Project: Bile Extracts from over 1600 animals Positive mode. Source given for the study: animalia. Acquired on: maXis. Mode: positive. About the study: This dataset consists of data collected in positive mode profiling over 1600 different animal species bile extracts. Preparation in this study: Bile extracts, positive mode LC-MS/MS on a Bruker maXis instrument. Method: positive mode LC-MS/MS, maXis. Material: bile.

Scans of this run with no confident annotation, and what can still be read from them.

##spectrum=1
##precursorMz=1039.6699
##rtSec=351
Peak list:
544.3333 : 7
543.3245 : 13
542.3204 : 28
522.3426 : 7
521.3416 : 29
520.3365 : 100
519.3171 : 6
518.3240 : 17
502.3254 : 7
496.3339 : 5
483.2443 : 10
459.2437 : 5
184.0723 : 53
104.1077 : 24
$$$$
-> Tentative composition C52H101N2O14P2+. Some main peaks are unassigned, so the spectrum may be mixed.

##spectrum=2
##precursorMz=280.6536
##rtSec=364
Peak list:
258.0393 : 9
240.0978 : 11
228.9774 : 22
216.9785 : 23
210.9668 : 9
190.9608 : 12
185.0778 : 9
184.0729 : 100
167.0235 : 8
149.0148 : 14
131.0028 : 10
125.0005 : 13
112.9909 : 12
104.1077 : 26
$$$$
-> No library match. No formula scored well.

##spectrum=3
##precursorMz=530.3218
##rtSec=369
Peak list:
475.2605 : 5
474.2679 : 20
473.2624 : 100 "C24H42O7P+ loss of C3H7N"
390.3060 : 6
389.3135 : 5
389.2711 : 4 "C24H37O4+"
358.3071 : 5
328.2997 : 6 "C23H38N+"
327.2867 : 25 "C20H39O3+"
185.0801 : 4 "C9H13O4+"
184.0715 : 48
146.9827 : 16 "C4H4O4P+"
104.1068 : 25 "C5H14NO+"
$$$$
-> Probably LPE 22:4, C27H48NO7P, as [M+H]+. A better scan would help confirm this. (p = 0.71)

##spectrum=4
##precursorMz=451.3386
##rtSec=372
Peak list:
398.3133 : 27
397.3058 : 73
356.2676 : 22
355.2614 : 100 "C24H35O2+ loss of C3H12O3"
337.2502 : 35 "C24H33O+"
245.1524 : 49 "C16H21O2+"
227.1792 : 32 "C17H23+"
227.1441 : 27 "C16H19O+"
213.1628 : 47 "C16H21+"
211.1469 : 21 "C16H19+"
199.1490 : 34 "C15H19+"
185.1313 : 21 "C14H17+"
159.1156 : 24 "C12H15+"
145.1015 : 23 "C11H13+"
$$$$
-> Ion C27H47O5+, likely [M+H]+ of C27H46O5; structure open. Class: Steroids and steroid derivatives. (p = 0.84).
Chance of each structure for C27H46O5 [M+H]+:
  CC(C)OC(=O)CCC(C)C1CCC2C3C(O)CC4CC(O)CCC4(C)C3CC(O)C12C (45%)
  CCCC1C(O)C2C(CC(O)C3(C)C(C(C)CCC(=O)O)CCC23)C2(C)CCC(O)CC12 (6%)
  CCCOC(=O)CCC(C)C1CCC2C3C(O)CC4CC(O)CCC4(C)C3CC(O)C12C (4%)
  something else (45%)

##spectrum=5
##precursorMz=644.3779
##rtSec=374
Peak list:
560.3160 : 17 "C24H51NO11P+ loss of C5H8O"
542.3123 : 12
342.3053 : 17
341.3012 : 100
341.2273 : 12 "C26H29+"
294.0685 : 18
220.0390 : 11
206.0964 : 8 "C15H12N+"
189.0953 : 9
188.0909 : 47 "C8H14NO4+"
185.0747 : 7
184.0716 : 73
152.0696 : 17 "C8H10NO2+"
122.0619 : 14
$$$$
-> Ion C29H59NO12P+, likely [M+H]+ of C29H58NO12P; structure open. A better scan would help confirm this. (p = 0.71).
Chance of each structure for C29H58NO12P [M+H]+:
  CCCCCCCCCCCCCCCCCC(=O)OC(CO)COP(=O)(O)OCCNCC1(O)OCC(O)C(O)C1O (15%)
  CCCCCCCCCCCCCCCCCC(=O)OCC(O)COP(=O)(O)OCCNCC1(O)OCC(O)C(O)C1O (14%)
  something else (71%)

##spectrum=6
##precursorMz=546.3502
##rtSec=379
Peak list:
546.3530 : 12 "C26H54NNaO7P+ precursor"
489.2732 : 4
488.2812 : 11
487.2781 : 40 "C23H45NaO7P+ loss of C3H9N"
486.2745 : 6
485.2588 : 18
342.3021 : 15 "C20H40NO3+"
341.3037 : 91 "C21H41O3+"
339.2924 : 5
285.2815 : 5
184.0731 : 32
164.9910 : 5 "C2H7NaO5P+"
146.9827 : 100
104.1093 : 12
$$$$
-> Probably LPC 18:0, C26H54NO7P, as [M+Na]+. (p = 0.76)

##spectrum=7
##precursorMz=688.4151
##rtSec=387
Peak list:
688.4173 : 27 "C33H64NNaO10P+ precursor"
631.3513 : 4
630.3458 : 21
629.3401 : 64 "C30H55NaO10P+ loss of C3H9N"
507.3533 : 5
506.3507 : 30
505.3480 : 100
483.3688 : 9
373.0991 : 4
227.1279 : 7 "C12H19O4+"
189.1131 : 5 "C9H17O4+"
184.0739 : 10
146.9822 : 19 "C2H5NaO4P+"
$$$$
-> Tentatively the lipid PC 25:1;O2 (C33H64NO10P, [M+Na]+). (p = 0.65)

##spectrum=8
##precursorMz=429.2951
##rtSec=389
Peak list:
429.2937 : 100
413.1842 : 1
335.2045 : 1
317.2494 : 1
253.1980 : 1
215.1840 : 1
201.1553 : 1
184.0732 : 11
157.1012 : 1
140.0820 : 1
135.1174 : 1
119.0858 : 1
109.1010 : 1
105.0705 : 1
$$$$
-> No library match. No formula scored well. Low-mass fragments fit 157.1012 C12H13+, 135.1174 C10H15+, 119.0858 C9H11+, 109.1010 C8H13+, 105.0705 C8H9+.

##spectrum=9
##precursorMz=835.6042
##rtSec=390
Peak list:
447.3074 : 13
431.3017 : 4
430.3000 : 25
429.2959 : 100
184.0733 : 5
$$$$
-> Tentative composition C50H84NaO8+. Class: Steroids and steroid derivatives. (p = 0.69)

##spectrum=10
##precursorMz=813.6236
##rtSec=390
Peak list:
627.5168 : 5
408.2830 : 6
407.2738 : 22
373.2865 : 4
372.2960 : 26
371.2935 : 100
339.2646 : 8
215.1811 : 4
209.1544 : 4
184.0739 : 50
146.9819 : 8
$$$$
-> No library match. No formula scored well.

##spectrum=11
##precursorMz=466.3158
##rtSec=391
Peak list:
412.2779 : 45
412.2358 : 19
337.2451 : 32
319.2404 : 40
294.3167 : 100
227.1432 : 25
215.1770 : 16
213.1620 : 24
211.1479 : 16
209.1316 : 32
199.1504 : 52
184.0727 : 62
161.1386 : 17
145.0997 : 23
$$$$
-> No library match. No formula scored well. Low-mass fragments fit 161.1386 C6H17N4O+.

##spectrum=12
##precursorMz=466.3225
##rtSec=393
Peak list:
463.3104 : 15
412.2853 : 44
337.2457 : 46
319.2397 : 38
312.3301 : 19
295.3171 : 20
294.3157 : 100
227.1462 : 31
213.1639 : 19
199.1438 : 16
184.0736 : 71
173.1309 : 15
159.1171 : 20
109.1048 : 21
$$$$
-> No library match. No formula scored well. Low-mass fragments fit 159.1171 C12H15+.

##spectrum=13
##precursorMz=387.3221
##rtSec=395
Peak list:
385.2911 : 98
369.3149 : 70 "C26H41O+ loss of H2O"
351.3013 : 66 "C26H39+ loss of 2 H2O"
215.1802 : 100 "C16H23+"
201.1646 : 87 "C15H21+"
189.1644 : 70 "C14H21+"
187.1460 : 86
175.1511 : 51
161.1334 : 71 "C12H17+"
159.1190 : 51
147.1150 : 80
133.1003 : 57 "C10H13+"
121.1034 : 54
113.0965 : 56 "C7H13O+"
$$$$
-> Tentative composition C26H43O2+. Class: Steroids and steroid derivatives. (p = 0.89).
Chance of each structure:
  CCC(=O)CCC(C)C1CCC2C3CC=C4CC(O)CCC4(C)C3CCC12C as [M+H]+ (8%)
  CC(=O)C(C)CC(C)C1CCC2C3C(O)CC4CC(O)CCC4(C)C3CCC12C as [M+H-H2O]+ (4%)
  CC(=O)CCCC(C)C1CCC2C3CC=C4CC(O)CCC4(C)C3CCC12C as [M+H]+ (3%)
  something else (85%)

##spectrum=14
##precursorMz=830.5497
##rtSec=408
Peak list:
830.5585 : 36 "C42H82NNaO11P+ precursor"
773.4837 : 5
772.4733 : 23 "C38H72NNaO11P+ loss of C4H10"
771.4777 : 58 "C39H73NaO11P+ loss of C3H9N"
649.4875 : 13
648.4934 : 34
647.4818 : 100
645.4706 : 4
185.0755 : 5
184.0729 : 59
146.9820 : 5 "C2H5NaO4P+"
$$$$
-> Probably PC 34:1;O3, C42H82NO11P, as [M+Na]+. (p = 0.80)

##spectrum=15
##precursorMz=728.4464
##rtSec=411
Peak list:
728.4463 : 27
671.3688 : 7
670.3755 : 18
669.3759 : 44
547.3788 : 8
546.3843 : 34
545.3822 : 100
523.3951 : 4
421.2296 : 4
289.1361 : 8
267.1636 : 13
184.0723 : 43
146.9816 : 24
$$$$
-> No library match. Ranked ion formulas (unconfirmed): C36H68NNaO10P+, score 0.14. Losses from the precursor: C3H9N to 669.3759.

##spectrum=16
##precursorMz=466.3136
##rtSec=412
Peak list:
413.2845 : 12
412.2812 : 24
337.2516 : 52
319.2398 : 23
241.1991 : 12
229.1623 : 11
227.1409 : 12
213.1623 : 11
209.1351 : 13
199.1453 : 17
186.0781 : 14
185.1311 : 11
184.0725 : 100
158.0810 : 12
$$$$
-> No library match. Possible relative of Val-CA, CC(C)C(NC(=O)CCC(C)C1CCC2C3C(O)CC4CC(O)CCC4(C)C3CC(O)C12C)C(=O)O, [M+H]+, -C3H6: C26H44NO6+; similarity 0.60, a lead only. No formula scored well. Losses from the precursor: 3 H2O to 412.2812.

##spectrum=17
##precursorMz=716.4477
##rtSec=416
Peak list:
716.4496 : 32 "C35H68NNaO10P+ precursor"
659.3852 : 6
658.3796 : 21
657.3751 : 65 "C32H59NaO10P+ loss of C3H9N"
535.3868 : 5
534.3849 : 38
533.3801 : 100
511.3954 : 8
373.1046 : 5
227.1288 : 7 "C12H19O4+"
189.1109 : 6 "C9H17O4+"
184.0729 : 19
146.9819 : 20 "C2H5NaO4P+"
$$$$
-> Tentatively the lipid PC 27:1;O2 (C35H68NO10P, [M+Na]+). (p = 0.65)

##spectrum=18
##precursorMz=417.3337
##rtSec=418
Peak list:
399.3180 : 36
357.2771 : 100 "C24H37O2+ loss of C3H8O"
215.1791 : 48 "C16H23+"
207.1348 : 52
201.1638 : 63 "C15H21+"
189.1629 : 38 "C14H21+"
181.1220 : 39 "C11H17O2+"
175.1494 : 67 "C13H19+"
163.1474 : 42 "C12H19+"
161.1319 : 57 "C12H17+"
149.1330 : 55 "C11H17+"
147.1178 : 44 "C11H15+"
135.1168 : 47 "C10H15+"
133.0998 : 44 "C10H13+"
$$$$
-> Ion formula C27H45O3+; adduct and structure open. A better scan would help confirm this. (p = 0.95).
Chance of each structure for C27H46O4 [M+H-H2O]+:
  CC(C)OC1CC2CC(O)CCC2(C)C2CCC3(C)C(C(C)CCC(=O)O)CCC3C12 (6%)
  CC(C)OC(=O)CCC(C)C1CCC2C3C(O)CC4CC(O)CCC4(C)C3CCC12C (4%)
  CC(C)OC1CCC2(C)C(C1)CC(O)C1C2CCC2(C)C(C(C)CCC(=O)O)CCC12 (4%)
  something else (86%)

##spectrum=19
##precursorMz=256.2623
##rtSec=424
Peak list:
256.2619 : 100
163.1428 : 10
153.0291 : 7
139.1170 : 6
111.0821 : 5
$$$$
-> Tentative composition C16H34NO+.

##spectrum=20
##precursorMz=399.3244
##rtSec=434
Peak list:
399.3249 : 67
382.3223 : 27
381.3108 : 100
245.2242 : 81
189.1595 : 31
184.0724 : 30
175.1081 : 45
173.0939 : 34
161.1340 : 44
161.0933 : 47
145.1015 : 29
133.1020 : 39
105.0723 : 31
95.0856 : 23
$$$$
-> Ion formula C27H43O2+; adduct and structure open. A better scan would help confirm this.

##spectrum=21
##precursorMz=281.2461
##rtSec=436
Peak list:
245.2280 : 48 "C18H29+ loss of 2 H2O"
175.1498 : 29
161.1305 : 60
147.1153 : 66 "C11H15+"
135.1151 : 38
133.1008 : 78 "C10H13+"
123.1168 : 29 "C9H15+"
121.1021 : 52 "C9H13+"
119.0828 : 36
109.1021 : 65 "C8H13+"
107.0839 : 44
105.0690 : 54 "C8H9+"
97.1010 : 27 "C7H13+"
95.0851 : 100 "C7H11+"
$$$$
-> Ion formula C18H33O2+; adduct and structure open. A better scan would help confirm this. (p = 0.98)

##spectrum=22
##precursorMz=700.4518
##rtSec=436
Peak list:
700.4510 : 19 "C35H68NNaO9P+ precursor"
642.3815 : 19
641.3770 : 51 "C32H59NaO9P+ loss of C3H9N"
519.3943 : 5
518.3865 : 33
517.3850 : 100
495.4061 : 9
184.0733 : 13
146.9818 : 27 "C2H5NaO4P+"
$$$$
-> Ion C35H68NNaO9P+, likely [M+Na]+ of C35H68NO9P; structure open. Class: Glycerophospholipids. (p = 0.96)

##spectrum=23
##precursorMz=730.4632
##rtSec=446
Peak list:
672.3842 : 7 "C34H59NO10P+ loss of C4H10"
671.3934 : 15 "C35H60O10P+ loss of C3H9N"
606.5549 : 5
605.5494 : 4
549.4078 : 6 "C33H58O4P+"
548.4005 : 9
547.3887 : 17 "C33H56O4P+"
421.2245 : 6 "C23H33O7+"
393.2969 : 5 "C24H41O4+"
391.2810 : 6 "C24H39O4+"
185.0664 : 8 "C5H13O7+"
184.0741 : 100
184.0246 : 7 "C7H6NO5+"
146.9839 : 9 "C4H4O4P+"
$$$$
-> Probably PC 30:4;O2, C38H68NO10P, as [M+H]+. (p = 0.76)

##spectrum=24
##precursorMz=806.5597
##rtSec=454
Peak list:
751.5181 : 12
627.5311 : 16 "C41H71O4+"
605.5518 : 9 "C39H73O4+"
185.0753 : 6
184.0723 : 100
146.9812 : 33
$$$$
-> Ion C46H81NO8P+, likely [M+H]+ of C46H80NO8P; structure open. A better scan would help confirm this. (p = 0.76)

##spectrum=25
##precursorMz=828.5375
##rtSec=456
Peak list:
828.5336 : 12 "C44H79NO11P+ precursor"
771.4757 : 5 "C41H72O11P+ loss of C3H7N"
769.4645 : 17 "C41H70O11P+ loss of C3H9N"
740.4462 : 5 "C39H67NO10P+ loss of C5H12O"
681.3651 : 5
645.4769 : 9
627.4454 : 5
557.3772 : 8 "C27H58O9P+"
305.2090 : 6 "C19H29O3+"
185.0756 : 4
184.0727 : 100
146.9801 : 9
$$$$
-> Tentative composition C44H79NO11P+. (p = 0.59).
Chance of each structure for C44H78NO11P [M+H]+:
  CCCCCC=CCC1C(=CC2OC2CCCC(=O)OC(COC(=O)CCCCCCCCCCCCCCC)COP(=O)([O-])OCC[N+](C)(C)C)C(=O)CC1O (41%)
  something else (59%)

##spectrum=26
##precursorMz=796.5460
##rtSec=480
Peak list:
796.5480 : 34 "C42H80NNaO9P+ precursor"
739.4725 : 7
738.4780 : 24
737.4736 : 59 "C39H71NaO9P+ loss of C3H9N"
615.4844 : 10
614.4816 : 39
613.4784 : 100
573.4911 : 5
185.0733 : 7
184.0735 : 58
146.9820 : 21 "C2H5NaO4P+"
$$$$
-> Tentatively the lipid PC 34:2;O (C42H80NO9P, [M+Na]+). (p = 0.62)

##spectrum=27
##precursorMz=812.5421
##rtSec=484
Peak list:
812.5428 : 12 "C44H79NO10P+ precursor"
810.5959 : 16
751.5253 : 15 "C43H76O8P+ loss of CH3NO2"
724.4534 : 20 "C39H67NO9P+ loss of C5H12O"
665.3777 : 18
629.4747 : 21
627.5342 : 16 "C41H71O4+"
625.3517 : 11 "C33H54O9P+"
611.4619 : 11
605.5511 : 11 "C39H73O4+"
541.3873 : 17
501.3538 : 11
184.0725 : 100
146.9817 : 50
$$$$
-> Ion C44H79NO10P+, likely [M+H]+ of C44H78NO10P; structure open. Class: Glycerophospholipids. (p = 0.82).
Chance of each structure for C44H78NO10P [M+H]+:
  CCCCCC1OC1CC=CCCCCCCCC(=O)OC(COC(=O)CCCCCCCCc1oc(CCC)c(C)c1C)COP(=O)([O-])OCC[N+](C)(C)C (6%)
  CCCCCC1OC1CC=CCCCCCCCC(=O)OCC(COP(=O)([O-])OCC[N+](C)(C)C)OC(=O)CCCCCCCCc1oc(CCC)c(C)c1C (4%)
  something else (90%)

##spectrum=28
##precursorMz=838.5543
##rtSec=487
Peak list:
781.5175 : 7
657.5052 : 11
567.4020 : 5
185.0777 : 7
184.0734 : 100
146.9830 : 13 "C4H4O4P+"
$$$$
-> Ion C46H81NO10P+, likely [M+H]+ of C46H80NO10P; structure open. Class: Glycerophospholipids. (p = 0.77)

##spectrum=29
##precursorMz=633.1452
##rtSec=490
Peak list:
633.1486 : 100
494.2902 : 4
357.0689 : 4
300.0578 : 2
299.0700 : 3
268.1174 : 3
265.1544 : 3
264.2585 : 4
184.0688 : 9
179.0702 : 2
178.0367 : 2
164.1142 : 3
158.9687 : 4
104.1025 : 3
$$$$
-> Reads as siloxane background ion. A better scan would help confirm this. (p = 0.93)
